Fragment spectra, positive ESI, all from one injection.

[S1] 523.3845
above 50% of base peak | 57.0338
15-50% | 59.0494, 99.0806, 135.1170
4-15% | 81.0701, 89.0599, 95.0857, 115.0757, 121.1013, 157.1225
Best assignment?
C27H55O9+; most likely C27H54O9 as [M+H]+. No structure assigned. tR 19.0 min.
Peak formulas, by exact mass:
  57.0338 = C3H5O+
  59.0494 = C3H7O+
  81.0701 = C6H9+
  89.0599 = C4H9O2+
  95.0857 = C7H11+
  99.0806 = C6H11O+
  115.0757 = C6H11O2+
  121.1013 = C9H13+
  135.1170 = C10H15+
  157.1225 = C9H17O2+

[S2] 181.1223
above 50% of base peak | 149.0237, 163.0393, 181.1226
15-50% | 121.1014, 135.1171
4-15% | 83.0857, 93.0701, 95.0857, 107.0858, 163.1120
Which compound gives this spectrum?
The ion is C11H17O2+. tR 19.1 min.

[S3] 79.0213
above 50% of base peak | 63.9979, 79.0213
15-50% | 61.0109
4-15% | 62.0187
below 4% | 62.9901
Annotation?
C2H6OS, seen as [M+H]+; assigned to Dimethyl sulfoxide, C[S+](C)[O-]. tR 19.1 min.
Peak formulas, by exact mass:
  61.0109 = C2H5S+ (loss of H2O)
  79.0213 = precursor
Candidates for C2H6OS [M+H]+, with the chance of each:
  Dimethyl sulfoxide, C[S+](C)[O-] 0.90
  not listed 0.10

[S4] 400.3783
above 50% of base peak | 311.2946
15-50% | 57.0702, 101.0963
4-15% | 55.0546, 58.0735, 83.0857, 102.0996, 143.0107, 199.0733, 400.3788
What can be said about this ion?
[M]+ of C24H50NO3; a weak lead is 2-hydroxyethyl-dimethyl-(2-octadecanoyloxyethyl)azanium, CCCCCCCCCCCCCCCCCC(=O)OCC[N+](C)(C)CCO or something close to it. tR 19.3 min.
Peak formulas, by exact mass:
  55.0546 = C4H7+
  57.0702 = C4H9+
  83.0857 = C6H11+
  101.0963 = C6H13O+
  311.2946 = C20H39O2+ (loss of C4H11NO)
  400.3788 = precursor
Candidates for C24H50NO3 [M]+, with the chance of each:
  2-hydroxyethyl-dimethyl-(2-octadecanoyloxyethyl)azanium, CCCCCCCCCCCCCCCCCC(=O)OCC[N+](C)(C)CCO 0.51
  not listed 0.49

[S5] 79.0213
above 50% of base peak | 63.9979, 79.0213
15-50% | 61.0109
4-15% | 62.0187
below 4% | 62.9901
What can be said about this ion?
C2H6OS, seen as [M+H]+; assigned to Dimethyl sulfoxide, C[S+](C)[O-]. tR 19.3 min.
Peak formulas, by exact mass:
  61.0109 = C2H5S+ (loss of H2O)
  79.0213 = precursor
Candidates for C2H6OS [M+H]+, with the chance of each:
  Dimethyl sulfoxide, C[S+](C)[O-] 0.90
  not listed 0.10

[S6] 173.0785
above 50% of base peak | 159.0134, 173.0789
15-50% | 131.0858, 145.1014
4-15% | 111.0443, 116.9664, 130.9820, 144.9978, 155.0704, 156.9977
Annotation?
Ion formula probably C6H14NaO4+. This ion alone may not settle the call. tR 19.1 min.

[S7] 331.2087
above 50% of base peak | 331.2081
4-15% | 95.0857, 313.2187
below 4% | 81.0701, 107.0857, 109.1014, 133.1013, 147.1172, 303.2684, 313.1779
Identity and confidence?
Small ions: 147.1172 C11H15+, 133.1013 C10H13+, 109.1014 C8H13+, 107.0857 C8H11+, 95.0857 C7H11+, 81.0701 C6H9+. tR 19.1 min.

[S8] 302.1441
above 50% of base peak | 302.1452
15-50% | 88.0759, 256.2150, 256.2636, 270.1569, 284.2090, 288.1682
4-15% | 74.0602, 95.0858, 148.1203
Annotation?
Ion formula probably C16H22NaO4+. The selected precursor is its M+1 isotope peak. tR 19.3 min.

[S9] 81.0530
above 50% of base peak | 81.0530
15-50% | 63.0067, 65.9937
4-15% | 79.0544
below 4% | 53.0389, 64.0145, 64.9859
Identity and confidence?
Ion formula probably C5H6N+. The selected precursor is its M+1 isotope peak. tR 19.0 min.

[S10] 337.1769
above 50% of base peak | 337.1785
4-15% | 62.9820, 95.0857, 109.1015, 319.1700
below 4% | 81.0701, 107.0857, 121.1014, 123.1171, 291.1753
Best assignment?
Ion formula probably C20H26NaO3+. A better scan would help confirm this. tR 19.4 min.
Peak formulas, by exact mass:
  81.0701 = C6H9+
  95.0857 = C7H11+
  107.0857 = C8H11+
  109.1015 = C8H13+
  121.1014 = C9H13+
  123.1171 = C9H15+
  337.1785 = precursor

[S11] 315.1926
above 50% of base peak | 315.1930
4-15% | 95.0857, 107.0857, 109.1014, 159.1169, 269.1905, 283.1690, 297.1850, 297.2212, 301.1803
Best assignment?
Ion formula probably C18H28NaO3+. This ion alone may not settle the call. tR 19.3 min.
Peak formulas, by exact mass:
  95.0857 = C7H11+
  107.0857 = C8H11+
  109.1014 = C8H13+
  159.1169 = C12H15+
  315.1930 = precursor

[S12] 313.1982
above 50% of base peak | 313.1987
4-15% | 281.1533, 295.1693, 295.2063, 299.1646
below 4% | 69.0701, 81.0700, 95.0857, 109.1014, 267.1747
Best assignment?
Small ions: 109.1014 C8H13+, 95.0857 C7H11+, 81.0700 C6H9+, 69.0701 C5H9+. tR 19.2 min.

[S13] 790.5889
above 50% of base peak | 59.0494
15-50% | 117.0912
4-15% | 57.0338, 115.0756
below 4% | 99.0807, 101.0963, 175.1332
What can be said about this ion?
[M+NH4]+ of C39H80O14, probably CC(O)COC(C)COC(C)COC(C)COC(C)COC(C)COC(C)COC(C)COC(C)COC(C)COC(C)COC(C)COC(C)CO. tR 19.4 min.
Peak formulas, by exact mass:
  57.0338 = C3H5O+
  59.0494 = C3H7O+
  115.0756 = C6H11O2+
  117.0912 = C6H13O2+
Candidates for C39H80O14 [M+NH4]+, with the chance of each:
  CC(O)COC(C)COC(C)COC(C)COC(C)COC(C)COC(C)COC(C)COC(C)COC(C)COC(C)COC(C)COC(C)CO 0.77
  not listed 0.23

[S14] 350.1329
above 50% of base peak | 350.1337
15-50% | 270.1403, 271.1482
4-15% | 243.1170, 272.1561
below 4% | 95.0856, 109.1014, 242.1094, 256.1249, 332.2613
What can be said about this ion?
C17H21FN3O2S+; most likely C17H20FN3O2S as [M+H]+. No structure assigned. tR 19.2 min.
Peak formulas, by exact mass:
  95.0856 = C7H11+
  243.1170 = C11H19N2O2S+
  256.1249 = C15H15FN3+ (loss of C2H6O2S)
  270.1403 = C16H17FN3+ (loss of CH4O2S)
  271.1482 = C16H18FN3+•
  272.1561 = C16H19FN3+ (loss of CH2O2S)
  350.1337 = precursor
Candidates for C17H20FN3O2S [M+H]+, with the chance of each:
  C=Cc1c(-c2ccc(F)cc2)nc(N(C)S(C)(=O)=O)nc1C(C)C 0.27
  not listed 0.73

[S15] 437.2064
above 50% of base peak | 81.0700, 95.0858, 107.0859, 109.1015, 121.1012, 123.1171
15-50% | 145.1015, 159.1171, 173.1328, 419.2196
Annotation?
Small ions: 173.1328 C13H17+, 159.1171 C12H15+, 145.1015 C11H13+, 123.1171 C9H15+, 121.1012 C9H13+, 109.1015 C8H13+, 107.0859 C8H11+, 95.0858 C7H11+, 81.0700 C6H9+. Tentative formulas, best first: C25H29N2O5+ (score 0.18, explains 91%). tR 19.4 min.

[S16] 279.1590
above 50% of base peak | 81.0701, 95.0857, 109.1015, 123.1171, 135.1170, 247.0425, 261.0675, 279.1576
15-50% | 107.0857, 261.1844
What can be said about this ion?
C16H23O4+; most likely C16H22O4 as [M+H]+. No structure assigned. tR 19.2 min.
Peak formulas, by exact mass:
  81.0701 = C6H9+
  95.0857 = C7H11+
  107.0857 = C8H11+
  109.1015 = C8H13+
  123.1171 = C9H15+
  135.1170 = C10H15+
  279.1576 = precursor
Candidates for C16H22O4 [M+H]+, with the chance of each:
  Dibutyl phthalate, CCCCOC(=O)c1ccccc1C(=O)OCCCC 0.14
  not listed 0.86

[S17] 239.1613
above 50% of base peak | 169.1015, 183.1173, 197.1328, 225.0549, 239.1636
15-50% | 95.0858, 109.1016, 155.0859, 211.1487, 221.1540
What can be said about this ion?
Unassigned. tR 19.3 min.

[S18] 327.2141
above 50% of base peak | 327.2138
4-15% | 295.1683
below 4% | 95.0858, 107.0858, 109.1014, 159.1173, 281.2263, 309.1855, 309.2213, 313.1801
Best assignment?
Small ions: 159.1173 C12H15+, 109.1014 C8H13+, 107.0858 C8H11+, 95.0858 C7H11+. tR 19.3 min.

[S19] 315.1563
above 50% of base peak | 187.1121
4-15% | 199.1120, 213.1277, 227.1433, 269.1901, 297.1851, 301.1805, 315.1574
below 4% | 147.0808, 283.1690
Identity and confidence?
C17H24NaO4+; most likely C17H24O4 as [M+Na]+. No structure assigned. A better scan would help confirm this. tR 19.4 min.
Peak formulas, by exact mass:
  187.1121 = C13H15O+
  199.1120 = C14H15O+
  213.1277 = C15H17O+
  227.1433 = C16H19O+ (loss of CH5NaO3)
  315.1574 = precursor

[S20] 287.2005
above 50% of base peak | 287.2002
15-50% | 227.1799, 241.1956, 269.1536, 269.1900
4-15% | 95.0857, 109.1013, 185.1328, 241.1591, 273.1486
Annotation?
The ion is C19H27O2+. tR 19.1 min.
Peak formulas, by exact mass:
  95.0857 = C7H11+
  109.1013 = C8H13+
  185.1328 = C14H17+
  227.1799 = C17H23+ (loss of C2H4O2)
  241.1591 = C17H21O+ (loss of C2H6O)
  241.1956 = C18H25+ (loss of CH2O2)
  269.1900 = C19H25O+ (loss of H2O)
  287.2002 = precursor

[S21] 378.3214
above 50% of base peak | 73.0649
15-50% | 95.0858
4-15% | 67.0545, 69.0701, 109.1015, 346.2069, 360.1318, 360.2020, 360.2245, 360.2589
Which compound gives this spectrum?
Ion formula probably C20H44NO5+. tR 19.0 min.
Peak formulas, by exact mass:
  67.0545 = C5H7+
  69.0701 = C5H9+
  73.0649 = C4H9O+
  95.0858 = C7H11+
  109.1015 = C8H13+
Candidates, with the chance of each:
  2-hydroxybutyl 9,10-dihydroxyhexadecanoate, CCCCCCC(O)C(O)CCCCCCCC(=O)OCC(O)CC as [M+NH4]+ 0.14
  2-hydroxybutyl 10,16-dihydroxyhexadecanoate, CCC(O)COC(=O)CCCCCCCCC(O)CCCCCCO as [M+NH4]+ 0.09
  1-[bis(4-hydroxybutoxy)amino]dodecan-2-ol, CCCCCCCCCCC(O)CN(OCCCCO)OCCCCO as [M+H]+ 0.05
  not listed 0.72

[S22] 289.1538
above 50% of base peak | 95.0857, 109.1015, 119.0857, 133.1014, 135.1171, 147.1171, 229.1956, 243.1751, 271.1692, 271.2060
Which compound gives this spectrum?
Ion formula probably C12H27NaO4P+. A better scan would help confirm this. tR 19.1 min.

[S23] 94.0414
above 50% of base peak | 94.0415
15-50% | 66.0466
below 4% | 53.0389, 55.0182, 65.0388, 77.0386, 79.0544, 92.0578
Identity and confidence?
Precursor loses CO to 66.0466. Small ions: 65.0388 C5H5+, 53.0389 C4H5+. tR 19.0 min.

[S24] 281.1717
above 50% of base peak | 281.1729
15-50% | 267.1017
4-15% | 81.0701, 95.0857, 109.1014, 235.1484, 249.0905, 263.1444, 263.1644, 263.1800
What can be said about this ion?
The ion is C14H26NaO4+. This ion alone may not settle the call. tR 19.1 min.

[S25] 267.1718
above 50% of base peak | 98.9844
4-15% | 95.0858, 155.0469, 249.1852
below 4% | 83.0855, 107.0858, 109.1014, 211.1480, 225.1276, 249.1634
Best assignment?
C12H28O4P+; most likely C12H27O4P as [M+H]+. No structure assigned. tR 19.1 min.
Peak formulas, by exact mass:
  95.0858 = C7H11+
  98.9844 = H4O4P+
  155.0469 = C4H12O4P+
Candidates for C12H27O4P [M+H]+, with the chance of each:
  Tributyl phosphate, CCCCOP(=O)(OCCCC)OCCCC 0.30
  Triisobutyl phosphate, CC(C)COP(=O)(OCC(C)C)OCC(C)C 0.05
  not listed 0.65

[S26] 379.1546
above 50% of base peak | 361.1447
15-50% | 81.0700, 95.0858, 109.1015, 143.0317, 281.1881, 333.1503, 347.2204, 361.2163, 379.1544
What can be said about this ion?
Precursor loses H2O to 361.1447, CH2O2 to 333.1503. Small ions: 109.1015 C8H13+, 95.0858 C7H11+, 81.0700 C6H9+. tR 19.3 min.

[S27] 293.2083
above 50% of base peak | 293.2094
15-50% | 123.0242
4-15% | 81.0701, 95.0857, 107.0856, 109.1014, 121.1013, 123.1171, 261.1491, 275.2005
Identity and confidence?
Ion formula probably C16H30NaO3+. This ion alone may not settle the call. tR 19.4 min.
Peak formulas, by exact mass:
  81.0701 = C6H9+
  95.0857 = C7H11+
  107.0856 = C8H11+
  109.1014 = C8H13+
  121.1013 = C9H13+
  123.1171 = C9H15+
  293.2094 = precursor

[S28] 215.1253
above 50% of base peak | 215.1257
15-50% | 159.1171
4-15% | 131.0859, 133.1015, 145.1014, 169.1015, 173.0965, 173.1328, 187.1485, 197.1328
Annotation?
Not annotated. tR 19.1 min.

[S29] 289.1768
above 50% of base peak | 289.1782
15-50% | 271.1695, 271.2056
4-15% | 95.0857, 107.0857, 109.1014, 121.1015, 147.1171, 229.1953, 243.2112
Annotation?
Small ions: 147.1171 C11H15+, 121.1015 C9H13+, 109.1014 C8H13+, 107.0857 C8H11+, 95.0857 C7H11+. tR 19.1 min.

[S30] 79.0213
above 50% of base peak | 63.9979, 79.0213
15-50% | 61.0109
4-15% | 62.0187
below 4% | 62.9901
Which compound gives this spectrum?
C2H6OS, seen as [M+H]+; assigned to Dimethyl sulfoxide, C[S+](C)[O-]. tR 19.0 min.
Peak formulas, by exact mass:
  61.0109 = C2H5S+ (loss of H2O)
  79.0213 = precursor
Candidates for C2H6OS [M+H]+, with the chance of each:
  Dimethyl sulfoxide, C[S+](C)[O-] 0.90
  not listed 0.10

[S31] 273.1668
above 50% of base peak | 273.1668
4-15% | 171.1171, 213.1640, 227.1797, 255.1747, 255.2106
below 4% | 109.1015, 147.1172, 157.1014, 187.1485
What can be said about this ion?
Small ions: 171.1171 C13H15+, 157.1014 C12H13+, 147.1172 C11H15+, 109.1015 C8H13+. tR 19.2 min.

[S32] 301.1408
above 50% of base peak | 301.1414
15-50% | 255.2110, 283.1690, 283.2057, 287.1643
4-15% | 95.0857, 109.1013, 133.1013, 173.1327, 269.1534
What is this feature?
Ion formula probably C16H22NaO4+. A better scan would help confirm this. tR 19.2 min.
Peak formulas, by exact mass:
  95.0857 = C7H11+
  109.1013 = C8H13+
  133.1013 = C10H13+
  173.1327 = C13H17+
  301.1414 = precursor

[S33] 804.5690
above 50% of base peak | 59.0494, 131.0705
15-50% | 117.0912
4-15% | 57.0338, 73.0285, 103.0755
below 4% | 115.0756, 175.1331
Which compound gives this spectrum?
Ion formula probably C39H82NO15+. tR 19.2 min.
Peak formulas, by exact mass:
  57.0338 = C3H5O+
  59.0494 = C3H7O+
  73.0285 = C3H5O2+
  103.0755 = C5H11O2+
  117.0912 = C6H13O2+
  131.0705 = C6H11O3+
Candidates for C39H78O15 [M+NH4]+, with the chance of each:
  CC(O)COC(C)COC(C)COC(C)COC(C)COC(C)COC(C)COC(C)COC(C)COC(C)COC(C)COC(C)COC(C)C(=O)O (in silico) 0.11
  CC(O)COC(C)COC(C)COC(C)COC(C)COC(C)COC(C)COC(C)COC(C)COC(C)COC(C)COC(C)COCCC(=O)O 0.06
  not listed 0.83

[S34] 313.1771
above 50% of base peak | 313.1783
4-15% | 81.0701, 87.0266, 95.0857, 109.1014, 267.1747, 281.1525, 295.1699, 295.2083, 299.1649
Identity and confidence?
Ion formula probably C18H26NaO3+. This ion alone may not settle the call. tR 19.0 min.
Peak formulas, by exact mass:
  81.0701 = C6H9+
  95.0857 = C7H11+
  109.1014 = C8H13+
  281.1525 = C17H22NaO2+ (loss of CH4O)
  313.1783 = precursor

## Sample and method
Acquired on: Q Exactive HF
Study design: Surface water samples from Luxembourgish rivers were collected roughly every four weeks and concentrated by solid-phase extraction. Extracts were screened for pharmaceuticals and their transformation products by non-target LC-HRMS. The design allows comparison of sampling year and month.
Setting: river, Luxembourg monitoring
Method: LC-HRMS Q Exactive HF, positive mode
Extract: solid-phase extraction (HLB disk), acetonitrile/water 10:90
Material: river surface water
Project: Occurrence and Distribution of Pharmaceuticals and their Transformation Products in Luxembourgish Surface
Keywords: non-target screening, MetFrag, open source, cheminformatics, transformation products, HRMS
